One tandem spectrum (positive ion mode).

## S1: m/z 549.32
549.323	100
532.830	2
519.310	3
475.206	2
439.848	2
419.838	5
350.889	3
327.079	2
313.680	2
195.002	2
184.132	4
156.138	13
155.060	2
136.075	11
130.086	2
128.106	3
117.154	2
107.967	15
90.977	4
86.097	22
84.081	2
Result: By mass alone: 86.097 C5H12N+, 84.081 C5H10N+. Often a marker: 86.097 (leucine or isoleucine immonium); isomers are possible. Formula: undetermined. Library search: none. RT 13.2 min.

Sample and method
Source: Nostoc punctiforme
Instrument: Q Exactive
Preparation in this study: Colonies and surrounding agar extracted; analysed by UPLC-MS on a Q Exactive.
This injection: extract: colony and surrounding agar; strain: ATCC 29133 (PCC 73102); genotype: wild type
Dataset: Nostoc punctiforme ATCC 29133
